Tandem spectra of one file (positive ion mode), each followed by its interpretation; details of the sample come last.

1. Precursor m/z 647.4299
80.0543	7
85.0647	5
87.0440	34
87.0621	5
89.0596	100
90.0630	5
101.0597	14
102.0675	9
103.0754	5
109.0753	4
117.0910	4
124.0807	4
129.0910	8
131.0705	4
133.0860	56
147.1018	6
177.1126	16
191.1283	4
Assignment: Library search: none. No formula scored well. By mass alone: 147.1018 C7H15O3+, 133.0860 C6H13O3+, 129.0910 C7H13O2+, 101.0597 C5H9O2+, 89.0596 C4H9O2+, 87.0440 C4H7O2+, 85.0647 C5H9O+. Retention 530 s.

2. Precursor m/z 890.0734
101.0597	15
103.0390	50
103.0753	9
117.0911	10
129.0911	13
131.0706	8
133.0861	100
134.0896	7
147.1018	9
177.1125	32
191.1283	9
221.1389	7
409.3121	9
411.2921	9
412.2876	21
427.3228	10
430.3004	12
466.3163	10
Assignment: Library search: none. No formula scored well. By mass alone: 147.1018 C7H15O3+, 133.0861 C6H13O3+, 131.0706 C6H11O3+, 129.0911 C7H13O2+, 117.0911 C6H13O2+, 103.0753 C5H11O2+, 103.0390 C4H7O3+, 101.0597 C5H9O2+. Retention 502 s.

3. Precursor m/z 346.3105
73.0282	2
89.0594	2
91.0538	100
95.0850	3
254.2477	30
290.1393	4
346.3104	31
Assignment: Ion C23H40NO+, likely [M]+ of C23H40NO; structure open. Likely class: Benzene and substituted derivatives. Retention 502 s.
Possible structures for C23H40NO [M]+ (probability): CC(=O)CCCCCCCCCCCC[N+](C)(C)Cc1ccccc1, p=0.06; CCCCCCCCCCCC(=O)CC[N+](C)(C)Cc1ccccc1 (in silico), p=0.04; CCCCCCCCC(=O)CCCCC[N+](C)(C)Cc1ccccc1 (in silico), p=0.03; none of these, p=0.87
Peaks: m/z 346.3104 C23H40NO+ (precursor); m/z 254.2477 C16H32NO+ (C7H8 lost); m/z 91.0538 C7H7+

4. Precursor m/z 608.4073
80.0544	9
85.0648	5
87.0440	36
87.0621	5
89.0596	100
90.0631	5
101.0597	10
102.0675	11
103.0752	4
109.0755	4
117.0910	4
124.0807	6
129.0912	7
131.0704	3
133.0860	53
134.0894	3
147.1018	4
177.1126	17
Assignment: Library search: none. No formula scored well. By mass alone: 133.0860 C6H13O3+, 129.0912 C7H13O2+, 101.0597 C5H9O2+, 89.0596 C4H9O2+, 87.0440 C4H7O2+, 85.0648 C5H9O+. Retention 512 s.

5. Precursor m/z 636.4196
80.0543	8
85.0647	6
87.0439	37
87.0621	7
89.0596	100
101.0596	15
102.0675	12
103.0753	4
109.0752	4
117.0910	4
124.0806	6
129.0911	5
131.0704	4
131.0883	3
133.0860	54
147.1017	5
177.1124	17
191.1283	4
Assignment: Ion formula probably C28H62NO14+. This scan alone may not settle the call. Retention 521 s.
Possible structures for C28H58O14 [M+NH4]+ (probability): CCOCCOCCOCCOCCOCCOCCOCCOCCOCCOCCOCCOCCOCCO, p=0.12; OCCOCCOCCOCCOCCOCCOCCCCOCCOCCOCCOCCOCCOCCO (in silico), p=0.08; none of these, p=0.80
Peaks: m/z 177.1124 C8H17O4+; m/z 147.1017 C7H15O3+; m/z 133.0860 C6H13O3+; m/z 131.0704 C6H11O3+; m/z 129.0911 C7H13O2+; m/z 117.0910 C6H13O2+; m/z 103.0753 C5H11O2+; m/z 101.0596 C5H9O2+; m/z 89.0596 C4H9O2+; m/z 87.0439 C4H7O2+; m/z 85.0647 C5H9O+

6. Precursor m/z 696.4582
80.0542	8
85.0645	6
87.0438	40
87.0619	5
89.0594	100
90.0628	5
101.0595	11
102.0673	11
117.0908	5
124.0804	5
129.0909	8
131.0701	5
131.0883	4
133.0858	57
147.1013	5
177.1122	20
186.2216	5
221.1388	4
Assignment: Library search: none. Candidate ion formulas, none certain: C36H68NNaO8P+ 0.24; C38H67NO8P+ 0.15. By mass alone: 133.0858 C6H13O3+, 129.0909 C7H13O2+, 101.0595 C5H9O2+, 89.0594 C4H9O2+, 87.0438 C4H7O2+. Retention 505 s.

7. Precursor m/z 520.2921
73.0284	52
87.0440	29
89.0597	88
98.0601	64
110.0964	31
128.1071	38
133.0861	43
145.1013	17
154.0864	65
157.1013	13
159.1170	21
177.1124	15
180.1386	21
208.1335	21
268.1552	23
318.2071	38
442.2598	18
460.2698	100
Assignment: [M+H]+ of C28H41NO8; a weak lead is Spliceostatin D, C=C1CC(CC(=O)O)OC(C=CC(C)=CCC2OC(C)C(NC(=O)C=CC(C)OC(C)=O)CC2C)C1O or something close to it. Retention 504 s.
Peaks: m/z 460.2698 C26H38NO6+ (C2H4O2 lost); m/z 442.2598 C26H36NO5+ (C2H6O3 lost); m/z 318.2071 C19H28NO3+; m/z 268.1552 C14H22NO4+; m/z 208.1335 C12H18NO2+; m/z 180.1386 C11H18NO+; m/z 159.1170 C12H15+; m/z 157.1013 C12H13+; m/z 154.0864 C8H12NO2+; m/z 145.1013 C11H13+; m/z 128.1071 C7H14NO+; m/z 110.0964 C7H12N+; m/z 98.0601 C5H8NO+; m/z 87.0440 C4H7O2+; m/z 73.0284 C3H5O2+

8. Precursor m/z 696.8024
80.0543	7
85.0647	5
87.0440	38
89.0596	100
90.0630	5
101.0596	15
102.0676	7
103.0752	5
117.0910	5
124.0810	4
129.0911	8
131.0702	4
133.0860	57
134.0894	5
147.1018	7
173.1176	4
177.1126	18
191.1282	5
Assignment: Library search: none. No formula scored well. By mass alone: 147.1018 C7H15O3+, 133.0860 C6H13O3+, 129.0911 C7H13O2+, 117.0910 C6H13O2+, 103.0752 C5H11O2+, 101.0596 C5H9O2+, 89.0596 C4H9O2+, 87.0440 C4H7O2+, 85.0647 C5H9O+. Retention 529 s.

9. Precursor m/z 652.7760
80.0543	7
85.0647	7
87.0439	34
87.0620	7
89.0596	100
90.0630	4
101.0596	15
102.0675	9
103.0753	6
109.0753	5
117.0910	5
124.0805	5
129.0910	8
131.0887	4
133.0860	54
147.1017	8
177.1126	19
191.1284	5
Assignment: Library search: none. No formula scored well. By mass alone: 147.1017 C7H15O3+, 133.0860 C6H13O3+, 129.0910 C7H13O2+, 117.0910 C6H13O2+, 103.0753 C5H11O2+, 101.0596 C5H9O2+, 89.0596 C4H9O2+, 87.0439 C4H7O2+, 85.0647 C5H9O+. Retention 529 s.

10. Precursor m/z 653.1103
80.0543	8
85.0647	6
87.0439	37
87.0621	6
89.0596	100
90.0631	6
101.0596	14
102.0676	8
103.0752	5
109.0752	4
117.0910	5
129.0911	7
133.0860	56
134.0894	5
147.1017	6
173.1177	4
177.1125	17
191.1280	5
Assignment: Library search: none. Candidate ion formulas, none certain: C26H25N2O18+ 0.13; C29H26NaO16+ 0.08. By mass alone: 147.1017 C7H15O3+, 133.0860 C6H13O3+, 129.0911 C7H13O2+, 117.0910 C6H13O2+, 103.0752 C5H11O2+, 101.0596 C5H9O2+, 89.0596 C4H9O2+, 87.0439 C4H7O2+, 85.0647 C5H9O+. Retention 531 s.

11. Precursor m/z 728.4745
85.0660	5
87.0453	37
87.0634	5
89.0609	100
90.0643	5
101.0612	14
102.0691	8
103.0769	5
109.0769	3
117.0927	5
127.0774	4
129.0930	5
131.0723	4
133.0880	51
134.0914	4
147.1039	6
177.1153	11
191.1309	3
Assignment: Ion formula probably C33H71NNaO14+. This ion alone may not settle the call. Retention 535 s.

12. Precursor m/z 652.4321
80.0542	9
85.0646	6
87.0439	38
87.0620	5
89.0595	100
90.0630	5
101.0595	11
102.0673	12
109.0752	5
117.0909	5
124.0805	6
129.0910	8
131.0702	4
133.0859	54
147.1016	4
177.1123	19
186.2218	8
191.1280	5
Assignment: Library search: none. No formula scored well. By mass alone: 133.0859 C6H13O3+, 129.0910 C7H13O2+, 117.0909 C6H13O2+, 101.0595 C5H9O2+, 89.0595 C4H9O2+, 87.0439 C4H7O2+, 85.0646 C5H9O+. Retention 505 s.

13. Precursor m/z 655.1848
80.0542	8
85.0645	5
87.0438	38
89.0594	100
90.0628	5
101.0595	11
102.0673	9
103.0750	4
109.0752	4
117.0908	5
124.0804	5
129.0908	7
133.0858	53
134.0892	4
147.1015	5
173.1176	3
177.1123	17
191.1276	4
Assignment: Ion formula probably C27H36NaO17+. This ion alone may not settle the call. Retention 522 s.
Peaks: m/z 191.1276 C9H19O4+; m/z 177.1123 C8H17O4+; m/z 147.1015 C7H15O3+; m/z 133.0858 C6H13O3+; m/z 129.0908 C7H13O2+; m/z 117.0908 C6H13O2+; m/z 101.0595 C5H9O2+; m/z 89.0594 C4H9O2+; m/z 87.0438 C4H7O2+; m/z 85.0645 C5H9O+

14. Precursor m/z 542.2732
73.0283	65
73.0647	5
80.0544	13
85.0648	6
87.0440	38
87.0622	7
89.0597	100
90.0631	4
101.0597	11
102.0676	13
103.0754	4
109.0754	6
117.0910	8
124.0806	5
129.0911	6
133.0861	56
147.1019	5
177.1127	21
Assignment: Ion C28H41NNaO8+, likely [M+Na]+ of C28H41NO8; structure open. This scan alone may not settle the call. Retention 504 s.
Possible structures for C28H41NO8 [M+Na]+ (probability): Thailanstatin D, CC(=O)OC(C)C=CC(=O)NC1CC(C)C(CC=C(C)C=CC2CC3(CO3)CC(CC(=O)O)O2)OC1C, p=0.11; Spliceostatin D, C=C1CC(CC(=O)O)OC(C=CC(C)=CCC2OC(C)C(NC(=O)C=CC(C)OC(C)=O)CC2C)C1O, p=0.03; none of these, p=0.86
Peaks: m/z 147.1019 C7H15O3+; m/z 129.0911 C7H13O2+; m/z 117.0910 C6H13O2+; m/z 103.0754 C5H11O2+; m/z 101.0597 C5H9O2+; m/z 87.0440 C4H7O2+; m/z 85.0648 C5H9O+; m/z 73.0647 C4H9O+; m/z 73.0283 C3H5O2+

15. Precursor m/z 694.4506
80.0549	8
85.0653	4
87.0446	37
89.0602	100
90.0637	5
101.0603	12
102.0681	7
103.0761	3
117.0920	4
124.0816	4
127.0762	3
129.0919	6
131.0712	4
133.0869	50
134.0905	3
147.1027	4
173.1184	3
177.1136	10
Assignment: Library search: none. No formula scored well. By mass alone: 101.0603 C5H9O2+, 89.0602 C4H9O2+, 87.0446 C4H7O2+. Retention 528 s.

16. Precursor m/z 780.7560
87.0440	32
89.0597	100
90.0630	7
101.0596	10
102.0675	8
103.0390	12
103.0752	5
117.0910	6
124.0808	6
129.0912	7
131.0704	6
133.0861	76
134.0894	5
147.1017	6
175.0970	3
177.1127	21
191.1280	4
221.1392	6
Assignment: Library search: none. No formula scored well. By mass alone: 147.1017 C7H15O3+, 133.0861 C6H13O3+, 131.0704 C6H11O3+, 129.0912 C7H13O2+, 117.0910 C6H13O2+, 103.0752 C5H11O2+, 103.0390 C4H7O3+, 101.0596 C5H9O2+, 89.0597 C4H9O2+, 87.0440 C4H7O2+. Retention 501 s.

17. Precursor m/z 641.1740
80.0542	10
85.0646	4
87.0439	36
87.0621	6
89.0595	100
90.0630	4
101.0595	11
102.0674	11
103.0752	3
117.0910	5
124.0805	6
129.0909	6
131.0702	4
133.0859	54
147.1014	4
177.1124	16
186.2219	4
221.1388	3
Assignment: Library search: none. Candidate ion formulas, none certain: C28H33O17+ 0.55. Top candidate: [M+H]+ of C28H32O17. Under C28H33O17+: fragment formulas: 177.1124 C8H17O4+, 133.0859 C6H13O3+, 129.0909 C7H13O2+, 117.0910 C6H13O2+, 101.0595 C5H9O2+, 89.0595 C4H9O2+, 87.0439 C4H7O2+, 85.0646 C5H9O+. Retention 506 s.

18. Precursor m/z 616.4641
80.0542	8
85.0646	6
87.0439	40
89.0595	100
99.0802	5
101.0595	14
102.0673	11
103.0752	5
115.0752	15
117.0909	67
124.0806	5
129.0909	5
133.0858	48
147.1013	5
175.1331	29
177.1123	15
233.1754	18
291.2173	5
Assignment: Ion C30H66NO11+, likely [M+NH4]+ of C30H62O11; structure open. Retention 534 s.
Peaks: m/z 291.2173 C15H31O5+; m/z 233.1754 C12H25O4+; m/z 177.1123 C8H17O4+; m/z 175.1331 C9H19O3+; m/z 147.1013 C7H15O3+; m/z 133.0858 C6H13O3+; m/z 129.0909 C7H13O2+; m/z 117.0909 C6H13O2+; m/z 115.0752 C6H11O2+; m/z 103.0752 C5H11O2+; m/z 101.0595 C5H9O2+; m/z 99.0802 C6H11O+; m/z 89.0595 C4H9O2+; m/z 87.0439 C4H7O2+; m/z 85.0646 C5H9O+

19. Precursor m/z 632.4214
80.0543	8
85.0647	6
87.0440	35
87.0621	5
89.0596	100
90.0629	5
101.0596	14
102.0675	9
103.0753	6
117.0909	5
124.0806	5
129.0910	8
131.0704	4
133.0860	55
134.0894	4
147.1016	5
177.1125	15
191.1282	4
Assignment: Ion C29H62NO13+, likely [M+NH4]+ of C29H58O13; structure open. Retention 531 s.
Possible structures for C29H58O13 [M+NH4]+ (probability): C=CCOCCOCCOCCOCCOCCOCCOCCOCCOCCOCCOCCOCCOCC, p=0.20; none of these, p=0.80
Peaks: m/z 191.1282 C9H19O4+; m/z 177.1125 C8H17O4+; m/z 147.1016 C7H15O3+; m/z 133.0860 C6H13O3+; m/z 129.0910 C7H13O2+; m/z 117.0909 C6H13O2+; m/z 103.0753 C5H11O2+; m/z 101.0596 C5H9O2+; m/z 89.0596 C4H9O2+; m/z 87.0440 C4H7O2+; m/z 85.0647 C5H9O+

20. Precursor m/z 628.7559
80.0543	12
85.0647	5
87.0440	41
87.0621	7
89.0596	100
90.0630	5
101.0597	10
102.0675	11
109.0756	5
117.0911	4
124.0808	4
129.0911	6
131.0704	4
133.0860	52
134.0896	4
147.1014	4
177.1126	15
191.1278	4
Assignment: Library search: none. No formula scored well. By mass alone: 133.0860 C6H13O3+, 129.0911 C7H13O2+, 109.0756 C6H9N2+, 101.0597 C5H9O2+, 89.0596 C4H9O2+, 87.0440 C4H7O2+, 85.0647 C5H9O+. Retention 506 s.

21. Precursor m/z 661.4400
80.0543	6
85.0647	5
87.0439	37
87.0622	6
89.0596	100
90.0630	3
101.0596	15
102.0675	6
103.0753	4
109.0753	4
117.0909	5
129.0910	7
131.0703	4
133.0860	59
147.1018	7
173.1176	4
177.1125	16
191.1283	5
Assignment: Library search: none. No formula scored well. By mass alone: 147.1018 C7H15O3+, 133.0860 C6H13O3+, 129.0910 C7H13O2+, 101.0596 C5H9O2+, 89.0596 C4H9O2+, 87.0439 C4H7O2+. Retention 528 s.

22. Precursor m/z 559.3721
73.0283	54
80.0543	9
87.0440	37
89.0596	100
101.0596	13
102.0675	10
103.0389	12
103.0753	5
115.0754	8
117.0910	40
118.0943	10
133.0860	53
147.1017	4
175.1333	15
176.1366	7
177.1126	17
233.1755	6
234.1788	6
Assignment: Ion formula probably C26H55O12+. This scan alone may not settle the call. Retention 502 s.
Peaks: m/z 233.1755 C12H25O4+; m/z 177.1126 C8H17O4+; m/z 175.1333 C9H19O3+; m/z 147.1017 C7H15O3+; m/z 133.0860 C6H13O3+; m/z 117.0910 C6H13O2+; m/z 115.0754 C6H11O2+; m/z 103.0753 C5H11O2+; m/z 103.0389 C4H7O3+; m/z 101.0596 C5H9O2+; m/z 89.0596 C4H9O2+; m/z 87.0440 C4H7O2+; m/z 73.0283 C3H5O2+

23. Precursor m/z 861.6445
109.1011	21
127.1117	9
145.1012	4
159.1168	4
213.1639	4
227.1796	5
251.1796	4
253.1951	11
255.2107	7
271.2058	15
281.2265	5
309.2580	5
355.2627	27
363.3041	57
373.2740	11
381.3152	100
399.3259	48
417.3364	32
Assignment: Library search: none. No formula scored well. By mass alone: 127.1117 C8H15O+, 109.1011 C8H13+. Retention 510 s.

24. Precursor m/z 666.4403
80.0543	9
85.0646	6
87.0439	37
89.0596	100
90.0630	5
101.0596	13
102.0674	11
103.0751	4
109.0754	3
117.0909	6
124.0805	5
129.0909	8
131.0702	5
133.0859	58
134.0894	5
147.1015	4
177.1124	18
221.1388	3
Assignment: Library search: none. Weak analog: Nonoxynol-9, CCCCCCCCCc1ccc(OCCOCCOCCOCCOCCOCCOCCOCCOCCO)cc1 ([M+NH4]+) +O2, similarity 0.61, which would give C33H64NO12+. Candidate ion formulas, none certain: C33H64NO12+ 0.21. By mass alone: 133.0859 C6H13O3+, 129.0909 C7H13O2+, 117.0909 C6H13O2+, 101.0596 C5H9O2+, 89.0596 C4H9O2+, 87.0439 C4H7O2+, 85.0646 C5H9O+. Retention 522 s.

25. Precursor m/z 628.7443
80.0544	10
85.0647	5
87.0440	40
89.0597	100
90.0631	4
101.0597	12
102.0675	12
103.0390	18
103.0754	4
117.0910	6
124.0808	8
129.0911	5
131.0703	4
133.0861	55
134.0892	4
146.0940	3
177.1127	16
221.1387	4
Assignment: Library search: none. No formula scored well. By mass alone: 133.0861 C6H13O3+, 117.0910 C6H13O2+, 103.0390 C4H7O3+, 101.0597 C5H9O2+, 89.0597 C4H9O2+, 87.0440 C4H7O2+. Retention 501 s.

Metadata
Species: Burkholderia
Mass spectrometer: Orbitrap ID-X
Method: Orbitrap ID-X LC-MS/MS
Extract: XAD resin
Medium: 2S4G
Data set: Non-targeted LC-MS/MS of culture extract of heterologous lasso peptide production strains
